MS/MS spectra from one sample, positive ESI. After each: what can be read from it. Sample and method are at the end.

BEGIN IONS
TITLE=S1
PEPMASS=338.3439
95.0854 61 C7H11+
97.0649 51 C6H9O+
97.1022 66 C7H13+
100.0769 60 C5H10NO+
107.0873 81
111.0821 65
114.0923 63 C6H12NO+
121.1022 95 C9H13+
125.0970 53 C8H13O+
135.1182 100 C10H15+
END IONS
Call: A weak lead: FA 22:1 amide, C22H43NO, [M+H]+. tR 491 s.

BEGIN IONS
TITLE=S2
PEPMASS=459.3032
95.0508 5
141.0105 7
147.1167 8 C11H15+
159.0203 7 C6H8O3P+
235.0525 100
236.0546 12
291.1148 99 C16H20O3P+ (loss of C12H24)
292.1171 17
347.1772 45 C20H28O3P+ (loss of C8H16)
348.1803 7
END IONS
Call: C28H44O3P+; most likely C28H43O3P as [M+H]+. No structure assigned. Likely class: Benzene and substituted derivatives. tR 484 s.
Possible structures for C28H43O3P [M+H]+ (probability): bis(2,4-ditert-butylphenyl) hydrogen phosphite, CC(C)(C)c1ccc(OP(O)Oc2ccc(C(C)(C)C)cc2C(C)(C)C)c(C(C)(C)C)c1: 0.49; bis(3,5-ditert-butylphenyl) hydrogen phosphite, CC(C)(C)c1cc(OP(O)Oc2cc(C(C)(C)C)cc(C(C)(C)C)c2)cc(C(C)(C)C)c1: 0.03; bis(3,4-ditert-butylphenyl) hydrogen phosphite, CC(C)(C)c1ccc(OP(O)Oc2ccc(C(C)(C)C)c(C(C)(C)C)c2)cc1C(C)(C)C: 0.03; something else: 0.45

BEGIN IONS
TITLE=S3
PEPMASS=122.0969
93.0555 37
94.0559 36
106.0651 94 C7H8N+ (loss of CH4)
107.0715 100
107.9482 12
108.0777 53
120.0765 29
122.0951 60 C8H12N+ precursor
END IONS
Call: C8H12N+; most likely C8H11N as [M+H]+. No structure assigned. A better scan would help confirm this. tR 494 s.
Possible structures for C8H11N [M+H]+ (probability): N,N-Dimethylaniline, CN(C)c1ccccc1: 0.26; 2,4,6-Trimethylpyridine, Cc1cc(C)nc(C)c1: 0.08; something else: 0.66

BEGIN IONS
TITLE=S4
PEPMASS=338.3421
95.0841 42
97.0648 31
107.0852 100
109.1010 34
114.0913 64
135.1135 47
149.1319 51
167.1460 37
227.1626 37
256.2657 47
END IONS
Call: Best ion formula, uncertain: C22H44NO+. Some main peaks are unassigned, so the spectrum may be mixed. tR 488 s.

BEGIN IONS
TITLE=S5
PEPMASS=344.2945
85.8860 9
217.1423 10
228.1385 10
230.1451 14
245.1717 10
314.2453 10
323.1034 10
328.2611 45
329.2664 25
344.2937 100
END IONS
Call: Best ion formula, uncertain: C23H38NO+. A better scan would help confirm this. tR 507 s.

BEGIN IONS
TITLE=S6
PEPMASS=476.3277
147.1168 7 C11H15+
235.0522 80
236.0550 15
237.0617 5
291.1143 71 C16H20O3P+ (loss of C12H27N)
292.1175 14
347.1771 100 C20H28O3P+ (loss of C8H19N)
348.1791 27
349.1800 5
403.2334 8
END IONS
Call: [M+NH4]+ of C28H43O3P; best candidate, uncertain: bis(2,4-ditert-butylphenyl) hydrogen phosphite, CC(C)(C)c1ccc(OP(O)Oc2ccc(C(C)(C)C)cc2C(C)(C)C)c(C(C)(C)C)c1. Likely class: Benzene and substituted derivatives. tR 483 s.
Possible structures for C28H43O3P [M+NH4]+ (probability): bis(2,4-ditert-butylphenyl) hydrogen phosphite, CC(C)(C)c1ccc(OP(O)Oc2ccc(C(C)(C)C)cc2C(C)(C)C)c(C(C)(C)C)c1: 0.56; something else: 0.44

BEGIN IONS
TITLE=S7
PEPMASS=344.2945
174.0901 5 C11H12NO+ (loss of C12H26)
230.1503 4
232.1674 4 C15H22NO+ (loss of C8H16)
245.1771 3
314.2476 5 C21H32NO+ (loss of C2H6)
315.2482 4
328.2624 49 C22H34NO+ (loss of CH4)
329.2664 21
330.2688 8
344.2947 100 C23H38NO+ precursor
END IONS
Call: Best ion formula, uncertain: C23H38NO+. A better scan would help confirm this. tR 505 s.

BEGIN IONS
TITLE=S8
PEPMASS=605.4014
133.0632 33
161.0592 71 C10H9O2+
179.0708 45 C10H11O3+
189.0550 28 C11H9O3+
197.0811 28 C10H13O4+
207.0639 46
225.0764 73 C11H13O5+
433.2584 49 C23H38NaO6+ (loss of C10H20O2)
545.3820 58
605.4010 100 C33H58NaO8+ precursor
END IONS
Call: Best ion formula, uncertain: C33H58NaO8+. tR 505 s.

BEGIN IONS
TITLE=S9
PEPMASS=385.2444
102.0116 47
118.9739 15 C2H3N2S2+
160.9948 100
162.9912 17
270.3410 11
273.1211 72 C11H21N4S2+ (loss of C8H16)
274.1075 13
274.1260 33
275.1095 16
385.2437 26 C19H37N4S2+ precursor
END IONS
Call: C19H37N4S2+; most likely C19H36N4S2 as [M+H]+. No structure assigned. A better scan would help confirm this. tR 493 s.
Possible structures for C19H36N4S2 [M+H]+ (probability): 4,6-bis(octylsulfanyl)-1,3,5-triazin-2-amine, CCCCCCCCSc1nc(N)nc(SCCCCCCCC)n1: 0.17; 6-(dioctylamino)-1H-1,3,5-triazine-2,4-dithione, CCCCCCCCN(CCCCCCCC)c1nc(=S)[nH]c(=S)[nH]1: 0.06; CCCCC(CC)CSc1nc(N)nc(SCC(CC)CCCC)n1 (in silico): 0.05; something else: 0.72

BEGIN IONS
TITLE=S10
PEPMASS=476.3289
95.0485 6
147.1148 11 C11H15+
159.0210 10
235.0524 96
236.0552 13
291.1133 94 C16H20O3P+ (loss of C12H27N)
292.1159 18
347.1759 100 C20H28O3P+ (loss of C8H19N)
348.1793 31
403.2381 16 C24H36O3P+ (loss of C4H11N)
END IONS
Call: C28H47NO3P+; most likely C28H43O3P as [M+NH4]+. No structure assigned. Likely class: Benzene and substituted derivatives. tR 484 s.
Possible structures for C28H43O3P [M+NH4]+ (probability): bis(2,4-ditert-butylphenyl) hydrogen phosphite, CC(C)(C)c1ccc(OP(O)Oc2ccc(C(C)(C)C)cc2C(C)(C)C)c(C(C)(C)C)c1: 0.41; something else: 0.59

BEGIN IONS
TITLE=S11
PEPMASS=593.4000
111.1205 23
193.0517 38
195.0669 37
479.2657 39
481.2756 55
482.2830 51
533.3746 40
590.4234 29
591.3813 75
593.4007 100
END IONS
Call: Best ion formula, uncertain: C32H58NaO8+. A better scan would help confirm this. tR 496 s.

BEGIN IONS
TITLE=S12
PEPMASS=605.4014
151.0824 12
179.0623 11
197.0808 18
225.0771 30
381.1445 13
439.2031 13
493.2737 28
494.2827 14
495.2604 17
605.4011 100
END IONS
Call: Best ion formula, uncertain: C33H58NaO8+. This ion alone may not settle the call. tR 503 s.

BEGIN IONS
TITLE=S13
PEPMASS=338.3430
93.0704 55 C7H9+
97.1012 80 C7H13+
100.0759 63 C5H10NO+
111.0806 50 C7H11O+
114.0915 100 C6H12NO+
121.1020 76 C9H13+
125.0975 50 C8H13O+
135.1191 86
149.1311 62 C11H17+ (loss of C11H27NO)
296.3300 56 C20H42N+ (loss of C2H2O)
END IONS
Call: C22H44NO+; most likely C22H43NO as [M+H]+. No structure assigned. Likely class: Fatty Acyls. tR 492 s.

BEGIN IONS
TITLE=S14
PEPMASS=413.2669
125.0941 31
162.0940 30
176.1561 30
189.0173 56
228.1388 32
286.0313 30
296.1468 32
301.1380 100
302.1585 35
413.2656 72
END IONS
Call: Best ion formula, uncertain: C24H38NaO4+. Some main peaks are unassigned, so the spectrum may be mixed. tR 480 s.

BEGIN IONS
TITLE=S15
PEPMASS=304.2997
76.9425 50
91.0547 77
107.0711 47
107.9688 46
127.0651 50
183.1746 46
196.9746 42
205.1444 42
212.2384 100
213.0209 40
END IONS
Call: Best ion formula, uncertain: C21H38N+. Some main peaks are unassigned, so the spectrum may be mixed. tR 506 s.

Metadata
Instrument: maXis
Study design: A library of known pharmacologically active compounds was pooled by plate row and analysed by LC-MS/MS to build reference spectra for a spectral library. Each run holds a pool of compounds from one library stock plate, with no biological comparison.
Dose: 10 µM
Extract: methanol
Run type: standard
Data set: NIH Pharmacologically Active Library
Repository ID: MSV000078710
